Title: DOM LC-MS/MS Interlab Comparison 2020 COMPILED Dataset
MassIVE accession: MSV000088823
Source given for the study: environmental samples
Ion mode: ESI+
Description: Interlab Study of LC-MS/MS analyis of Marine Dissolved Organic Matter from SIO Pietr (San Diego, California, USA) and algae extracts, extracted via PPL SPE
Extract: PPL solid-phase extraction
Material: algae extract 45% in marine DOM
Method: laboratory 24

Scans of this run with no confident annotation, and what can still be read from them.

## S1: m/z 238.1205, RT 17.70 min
71.050 (2), 81.070 (7, C6H9+), 93.070 (2), 107.086 (37, C8H11+), 111.080 (3), 121.101 (2), 125.096 (7, C8H13O+), 134.105 (2), 135.081 (5), 143.062 (3), 147.057 (4), 150.099 (2), 150.136 (2), 153.091 (9), 160.120 (3), 161.096 (3), 164.115 (2), 178.095 (4), 178.123 (15), 178.131 (5), 189.068 (10, C9H14ClO2+ loss of CH7NO), 189.091 (3), 206.117 (3), 206.126 (5), 207.078 (100, C9H16ClO3+ loss of CH5N), 210.100 (2), 220.142 (2), 221.094 (25, C10H18ClO3+ loss of NH3)
ID: Tentative composition C10H21ClNO3+. This ion alone may not settle the call.

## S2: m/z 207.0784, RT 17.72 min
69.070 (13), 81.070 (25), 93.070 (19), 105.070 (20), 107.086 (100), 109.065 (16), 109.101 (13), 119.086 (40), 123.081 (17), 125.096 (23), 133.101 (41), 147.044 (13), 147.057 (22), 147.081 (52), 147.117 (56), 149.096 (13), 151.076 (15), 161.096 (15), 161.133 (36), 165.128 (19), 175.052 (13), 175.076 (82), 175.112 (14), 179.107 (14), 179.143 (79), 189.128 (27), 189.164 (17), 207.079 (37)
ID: Tentative composition C9H16ClO3+. Possibly formed in the source.

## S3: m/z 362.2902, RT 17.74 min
67.054 (13, C5H7+), 71.086 (14, C5H11+), 81.070 (25, C6H9+), 83.086 (12, C6H11+), 93.070 (15, C7H9+), 95.086 (13, C7H11+), 97.101 (15, C7H13+), 99.081 (31, C6H11O+), 107.086 (19, C8H11+), 109.101 (20, C8H13+), 121.101 (14, C9H13+), 125.096 (27, C8H13O+), 133.101 (21, C10H13+), 135.117 (26, C10H15+), 149.133 (58, C11H17+), 151.112 (19, C10H15O+), 159.117 (27, C12H15+), 173.117 (48, C9H17O3+), 177.128 (27, C12H17O+), 187.133 (24, C10H19O3+), 195.138 (83, C12H19O2+), 203.128 (44, C10H19O4+), 213.149 (28), 227.164 (44), 259.206 (19, C18H27O+), 277.217 (100, C18H29O2+ loss of CH11NO3), 291.232 (15, C19H31O2+ loss of H9NO3), 309.243 (39, C19H33O3+ loss of 2 H2O + NH3)
ID: Ion C19H40NO5+, likely [M+NH4]+ of C19H36O5; structure open. Likely class: Fatty Acyls.

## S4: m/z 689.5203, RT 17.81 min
67.054 (10, C5H7+), 81.070 (14, C6H9+), 93.070 (10, C7H9+), 99.081 (11, C6H11O+), 107.085 (9, C8H11+), 109.101 (40, C8H13+), 111.081 (10, C7H11O+), 121.101 (10, C9H13+), 125.096 (11, C8H13O+), 133.101 (8, C10H13+), 135.117 (8, C10H15+), 137.096 (7, C9H13O+), 149.133 (30, C11H17+), 155.107 (21, C9H15O2+), 159.117 (11, C12H15+), 173.117 (100, C9H17O3+), 177.128 (13, C12H17O+), 187.133 (71, C10H19O3+), 195.138 (45, C12H19O2+), 203.128 (10, C10H19O4+), 213.149 (18, C12H21O3+), 227.165 (26, C13H23O3+), 277.216 (69, C18H29O2+), 291.232 (13, C19H31O2+), 295.227 (9, C18H31O3+), 309.243 (43, C19H33O3+), 310.805 (7), 687.811 (7)
ID: Tentative composition C38H73O10+.

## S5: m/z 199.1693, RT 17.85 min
55.055 (11, C4H7+), 69.070 (55, C5H9+), 71.049 (17, C4H7O+), 81.070 (22, C6H9+), 83.086 (26, C6H11+), 93.070 (23, C7H9+), 95.086 (23, C7H11+), 97.065 (13, C6H9O+), 97.101 (21, C7H13+), 107.086 (38, C8H11+ loss of C4H12O2), 109.101 (14, C8H13+ loss of C4H10O2), 111.044 (23), 111.080 (12, C7H11O+ loss of C5H12O), 111.117 (51, C8H15+ loss of C4H8O2), 121.101 (71, C9H13+ loss of C3H10O2), 123.081 (12), 123.117 (21, C9H15+ loss of C3H8O2), 125.096 (43, C8H13O+ loss of C4H10O), 139.075 (11), 139.112 (62, C9H15O+ loss of C3H8O), 149.096 (22), 149.133 (23, C11H17+ loss of CH6O2), 163.148 (19, C12H19+ loss of 2 H2O), 167.107 (100), 167.143 (19, C11H19O+ loss of CH4O), 171.117 (12), 181.159 (13, C12H21O+ loss of H2O), 199.169 (34, precursor)
ID: Ion C12H23O2+, likely [M+H]+ of C12H22O2; structure open.

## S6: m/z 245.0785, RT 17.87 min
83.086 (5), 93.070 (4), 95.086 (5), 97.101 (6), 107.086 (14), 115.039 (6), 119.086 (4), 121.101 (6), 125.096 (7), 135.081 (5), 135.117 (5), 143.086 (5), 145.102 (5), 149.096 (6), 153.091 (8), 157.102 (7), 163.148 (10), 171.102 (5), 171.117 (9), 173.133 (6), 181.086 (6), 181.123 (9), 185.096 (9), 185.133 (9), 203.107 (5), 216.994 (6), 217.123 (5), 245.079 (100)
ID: Tentative composition C12H14NaO4+. A better scan would help confirm this.

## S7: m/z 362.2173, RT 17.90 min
67.054 (18, C5H7+), 81.070 (21, C6H9+), 93.070 (17, C7H9+), 95.086 (13, C7H11+), 97.101 (18, C7H13+), 99.080 (25, C6H11O+), 107.086 (19, C8H11+), 109.101 (37, C8H13+), 115.039 (12, C5H7O3+), 125.096 (41, C8H13O+), 133.101 (16, C10H13+), 135.117 (22, C10H15+), 149.133 (37, C11H17+), 151.112 (14, C10H15O+), 153.091 (14, C9H13O2+), 155.107 (29, C9H15O2+), 159.117 (18, C12H15+), 173.117 (100, C9H17O3+), 177.128 (17, C12H17O+), 187.133 (69, C10H19O3+), 195.138 (53, C12H19O2+), 203.128 (67, C10H19O4+), 213.149 (20, C12H21O3+), 227.164 (31, C13H23O3+), 259.206 (16), 277.216 (91), 291.232 (18), 309.242 (33)
ID: Tentative composition C17H32NO7+. This spectrum alone may not be enough to confirm it.

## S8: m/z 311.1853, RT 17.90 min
95.086 (32, C7H11+), 109.101 (34, C8H13+), 123.080 (34, C8H11O+), 133.101 (36, C10H13+), 135.117 (35, C10H15+), 145.101 (35, C11H13+), 149.096 (34, C10H13O+), 159.081 (46, C11H11O+), 159.117 (46, C12H15+), 173.096 (53), 177.091 (41, C11H13O2+), 187.112 (33), 191.107 (73, C12H15O2+), 201.091 (36), 201.127 (53, C14H17O+), 205.086 (35), 205.123 (51, C13H17O2+), 219.102 (100), 219.138 (39, C14H19O2+ loss of C3H8O3), 233.118 (53, C14H17O3+ loss of C3H10O2), 233.154 (63, C15H21O2+ loss of C2H6O3), 247.097 (42), 251.128 (65, C14H19O4+ loss of C3H8O), 261.149 (71, C16H21O3+ loss of CH6O2), 279.124 (68), 279.159 (87, C16H23O4+ loss of CH4O), 293.175 (50, C17H25O4+ loss of H2O), 311.185 (71, precursor)
ID: Ion C17H27O5+, likely [M+H]+ of C17H26O5; structure open.

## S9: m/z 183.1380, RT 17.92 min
55.055 (11, C4H7+), 67.054 (19, C5H7+), 69.070 (18, C5H9+), 71.049 (12, C4H7O+), 81.070 (62, C6H9+), 83.086 (15, C6H11+), 85.028 (16, C4H5O2+ loss of C7H14), 85.065 (12, C5H9O+ loss of C6H10O), 95.049 (14, C6H7O+ loss of C5H12O), 95.086 (78, C7H11+ loss of C4H8O2), 105.034 (100), 105.070 (19, C8H9+ loss of C3H10O2), 107.086 (15, C8H11+ loss of C3H8O2), 109.065 (35, C7H9O+ loss of C4H10O), 109.101 (28, C8H13+ loss of C3H6O2), 119.086 (14, C9H11+ loss of C2H8O2), 121.101 (19, C9H13+ loss of C2H6O2), 123.081 (62, C8H11O+ loss of C3H8O), 123.117 (66, C9H15+ loss of C2H4O2), 127.075 (10, C7H11O2+ loss of C4H8), 137.096 (15, C9H13O+ loss of C2H6O), 137.133 (50, C10H17+ loss of CH2O2), 141.091 (11, C8H13O2+ loss of C3H6), 147.117 (35, C11H15+ loss of 2 H2O), 151.076 (19), 165.091 (17), 165.128 (43, C11H17O+ loss of H2O), 183.138 (65, precursor)
ID: Ion C11H19O2+, likely [M+H]+ of C11H18O2; structure open.
Possible structures for C11H18O2 [M+H]+ (probability): geranyl formate, CC(C)=CCCC(C)=CCOC=O: 7%; 6-(3-hexenyl)tetrahydro-2H-pyran-2-one, CCC=CCCC1CCCC(=O)O1: 7%; other: 86%

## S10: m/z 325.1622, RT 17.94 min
81.070 (6, C6H9+), 93.070 (6, C7H9+), 95.086 (7, C7H11+), 107.086 (7, C8H11+), 109.101 (7, C8H13+), 119.086 (6, C9H11+), 125.096 (6, C8H13O+), 133.101 (11, C10H13+), 145.101 (8, C11H13+), 147.117 (7, C11H15+), 151.112 (6, C10H15O+), 159.117 (9, C12H15+), 163.112 (6, C11H15O+), 173.096 (8, C12H13O+), 173.133 (6, C13H17+), 187.112 (8, C13H15O+), 205.123 (11, C13H17O2+), 215.107 (8, C14H15O2+), 233.118 (10, C14H17O3+ loss of CH9NaO3), 247.133 (10, C15H19O3+ loss of H7NaO3), 265.144 (8, C15H21O4+ loss of H5NaO2), 275.128 (10), 275.201 (20), 289.217 (8), 293.138 (18), 293.175 (11), 307.227 (7), 325.162 (100, precursor)
ID: Ion C15H26NaO6+, likely [M+Na]+ of C15H26O6; structure open. This ion alone may not settle the call.

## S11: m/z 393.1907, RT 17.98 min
119.086 (23, C9H11+), 159.117 (22, C12H15+), 171.117 (26, C13H15+), 187.112 (23, C13H15O+), 199.112 (26, C14H15O+), 227.107 (23, C15H15O2+), 241.122 (27, C16H17O2+), 245.117 (24, C15H17O3+), 255.138 (39, C17H19O2+), 259.133 (27, C16H19O3+), 269.117 (26), 269.154 (23, C18H21O2+), 273.148 (37, C17H21O3+), 283.133 (33, C18H19O3+), 287.128 (25, C17H19O4+), 287.164 (31, C18H23O3+), 297.149 (28, C19H21O3+ loss of C2H8O4), 301.144 (49, C18H21O4+ loss of C3H8O3), 315.158 (55), 319.154 (30, C18H23O5+ loss of C3H6O2), 329.139 (27, C19H21O5+ loss of C2H8O2), 333.169 (55, C19H25O5+ loss of C2H4O2), 343.154 (41, C20H23O5+ loss of CH6O2), 343.190 (26), 347.185 (24, C20H27O5+ loss of CH2O2), 361.165 (62, C20H25O6+ loss of CH4O), 375.180 (40, C21H27O6+ loss of H2O), 393.189 (100, precursor)
ID: Ion C21H29O7+, likely [M+H]+ of C21H28O7; structure open.

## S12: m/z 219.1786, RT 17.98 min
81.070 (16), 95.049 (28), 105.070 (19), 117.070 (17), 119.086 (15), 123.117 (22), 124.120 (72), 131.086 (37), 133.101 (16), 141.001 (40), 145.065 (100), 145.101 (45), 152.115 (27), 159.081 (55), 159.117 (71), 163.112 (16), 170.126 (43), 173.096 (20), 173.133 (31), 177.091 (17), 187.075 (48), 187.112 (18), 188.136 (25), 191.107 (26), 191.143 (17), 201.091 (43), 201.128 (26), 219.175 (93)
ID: The ion is C11H24NO3+. What was isolated is the M+1 isotope of that ion.

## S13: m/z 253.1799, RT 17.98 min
107.086 (34, C8H11+), 109.101 (34, C8H13+), 119.086 (57, C9H11+), 121.101 (47, C9H13+), 123.081 (34, C8H11O+), 123.117 (40, C9H15+), 125.096 (33, C8H13O+), 133.101 (63, C10H13+), 137.096 (33, C9H13O+), 147.117 (67, C11H15+), 151.112 (33, C10H15O+), 161.096 (39), 161.132 (31, C12H17+ loss of C3H8O3), 165.091 (33, C10H13O2+ loss of C5H12O), 175.112 (80, C12H15O+ loss of C3H10O2), 175.148 (45, C13H19+ loss of C2H6O3), 177.128 (31, C12H17O+ loss of C3H8O2), 179.107 (46, C11H15O2+ loss of C4H10O), 189.164 (32, C14H21+ loss of CH2O2 + H2O), 193.086 (32), 193.122 (87, C12H17O2+ loss of C3H8O), 193.159 (40, C13H21O+ loss of C2H4O2), 207.138 (42, C13H19O2+ loss of C2H6O), 221.118 (100), 221.154 (34, C14H21O2+ loss of CH4O), 235.133 (41), 235.169 (82, C15H23O2+ loss of H2O), 253.180 (62, precursor)
ID: Ion C15H25O3+, likely [M+H]+ of C15H24O3; structure open.

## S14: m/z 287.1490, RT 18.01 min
81.070 (11, C6H9+), 95.086 (12, C7H11+), 107.086 (13, C8H11+), 109.101 (11, C8H13+), 111.044 (13, C6H7O2+), 111.117 (11, C8H15+), 115.039 (25, C5H7O3+), 121.101 (17, C9H13+), 139.039 (12, C7H7O3+), 145.101 (10, C11H13+), 149.096 (12, C10H13O+), 167.034 (46), 167.107 (16, C10H15O2+), 173.132 (10, C13H17+), 177.091 (18, C11H13O2+), 177.128 (9, C12H17O+), 181.159 (30, C12H21O+), 195.102 (18, C11H15O3+ loss of C3H8O3), 199.060 (45, C9H11O5+ loss of C5H12O), 209.154 (20, C13H21O2+ loss of CH2O4), 223.097 (11, C12H15O4+ loss of C2H8O2), 227.107 (17), 227.143 (11), 237.149 (36), 237.185 (21), 255.101 (9), 255.125 (11), 255.159 (100)
ID: Ion C14H23O6+, likely [M+H]+ of C14H22O6; structure open.

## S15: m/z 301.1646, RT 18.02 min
107.086 (32, C8H11+), 121.101 (41, C9H13+), 131.086 (23, C10H11+), 135.081 (28, C9H11O+), 149.096 (57, C10H13O+), 167.107 (48, C10H15O2+), 177.091 (72), 181.122 (32, C11H17O2+), 181.159 (27, C12H21O+), 187.148 (34, C14H19+), 191.107 (25, C12H15O2+), 205.159 (29, C14H21O+ loss of CH4O5), 209.117 (57, C12H17O3+ loss of C3H8O3), 223.133 (28, C13H19O3+ loss of C2H6O3), 223.169 (31, C14H23O2+ loss of CH2O4), 233.154 (21), 237.113 (45, C13H17O4+ loss of C2H8O2), 237.185 (25), 241.123 (29), 241.144 (18, C13H21O4+ loss of C2H4O2), 251.128 (22, C14H19O4+ loss of CH6O2), 251.164 (43), 255.123 (33, C13H19O5+ loss of C2H6O), 269.118 (20), 269.141 (22), 269.175 (100), 283.170 (35), 287.149 (24, C14H23O6+ loss of CH2)
ID: Tentative composition C15H25O6+.

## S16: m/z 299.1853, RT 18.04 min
93.070 (38, C7H9+), 97.065 (32, C6H9O+), 107.049 (19, C7H7O+), 109.101 (22, C8H13+), 112.088 (100), 119.086 (23, C9H11+), 139.076 (28, C8H11O2+), 140.083 (20), 147.081 (18, C10H11O+), 151.112 (25, C10H15O+), 161.096 (17, C11H13O+), 165.091 (22, C10H13O2+), 167.070 (37, C9H11O3+), 179.107 (27, C11H15O2+), 189.091 (18), 189.127 (19, C13H17O+), 207.102 (33), 207.138 (78, C13H19O2+ loss of C3H8O3), 221.154 (20, C14H21O2+ loss of C2H6O3), 238.993 (60), 239.143 (19), 249.149 (30, C15H21O3+ loss of CH6O2), 249.185 (18), 266.988 (90), 267.125 (18), 267.160 (33, C15H23O4+ loss of CH4O), 281.175 (29, C16H25O4+ loss of H2O), 285.170 (18, C15H25O5+ loss of CH2)
ID: [M+H]+ of C16H26O5; best candidate, uncertain: Artemether, COC1OC2OC3(C)CCC4C(C)CCC(C1C)C24OO3. Likely class: Prenol lipids.
Possible structures for C16H26O5 [M+H]+ (probability): Artemether, COC1OC2OC3(C)CCC4C(C)CCC(C1C)C24OO3: 56%; COC1OC(OC(C)=O)C23OCCC2C(C)CCC3C1C: 9%; COC1OC2OC3(C)OC24C(CC3O)C(C)CCC4C1C: 4%; other: 31%

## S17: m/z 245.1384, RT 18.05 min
55.055 (13, C4H7+), 67.054 (13, C5H7+), 79.054 (12, C6H7+), 81.070 (9, C6H9+), 83.086 (18, C6H11+), 93.070 (10, C7H9+), 97.101 (43, C7H13+), 107.086 (85, C8H11+), 109.101 (14, C8H13+), 115.039 (9, C5H7O3+), 117.070 (9, C9H9+), 125.096 (100, C8H13O+), 135.081 (49, C9H11O+), 153.091 (32, C9H13O2+ loss of C3H8O3), 157.101 (15), 157.122 (8, C9H17O2+ loss of C3H4O3), 167.107 (15, C10H15O2+ loss of C2H6O3), 171.102 (83, C9H15O3+ loss of C3H6O2), 171.116 (13), 181.086 (32, C10H13O3+ loss of C2H8O2), 181.122 (8, C11H17O2+ loss of CH2O2 + H2O), 185.096 (16), 185.117 (27, C10H17O3+ loss of C2H4O2), 185.132 (14), 203.128 (41, C10H19O4+ loss of C2H2O), 213.112 (12, C11H17O4+ loss of CH4O), 217.123 (9), 231.123 (99, C11H19O5+ loss of CH2)
ID: Ion C12H21O5+, likely [M+H]+ of C12H20O5; structure open.
Possible structures for C12H20O5 [M+H]+ (probability): COC(=O)CCCCCCCC(=O)C(=O)OC (in silico): 19%; other: 81%

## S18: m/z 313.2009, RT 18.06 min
95.086 (10, C7H11+), 107.086 (10, C8H11+), 119.086 (9, C9H11+), 121.101 (10, C9H13+), 123.081 (9, C8H11O+), 133.101 (11, C10H13+), 137.060 (14, C8H9O2+), 137.096 (12, C9H13O+), 147.117 (9, C11H15+), 153.092 (9, C9H13O2+), 161.096 (15, C11H13O+), 175.112 (11), 175.148 (9, C13H19+), 189.091 (12), 199.148 (9, C15H19+), 203.107 (14), 217.159 (22, C15H21O+ loss of C2H8O4), 221.117 (16), 235.133 (8, C14H19O3+ loss of C3H10O2), 235.169 (45, C15H23O2+ loss of C2H6O3), 245.154 (26, C16H21O2+ loss of CH8O3), 249.112 (14), 253.122 (12), 253.143 (8, C14H21O4+ loss of C3H8O), 263.130 (9), 263.164 (100, C16H23O3+ loss of CH6O2), 281.138 (15), 281.175 (45, C16H25O4+ loss of CH4O)
ID: Ion C17H29O5+, likely [M+H]+ of C17H28O5; structure open.

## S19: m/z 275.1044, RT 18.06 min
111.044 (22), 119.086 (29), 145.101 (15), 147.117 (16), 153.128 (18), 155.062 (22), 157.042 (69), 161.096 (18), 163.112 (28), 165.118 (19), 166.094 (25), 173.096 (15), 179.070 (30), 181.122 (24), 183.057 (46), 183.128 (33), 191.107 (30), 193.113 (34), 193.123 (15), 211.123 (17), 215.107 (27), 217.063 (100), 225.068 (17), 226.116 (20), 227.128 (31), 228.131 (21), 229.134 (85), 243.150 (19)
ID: Reads as calcium adduct ion (CaC11H20N2O2Na+).
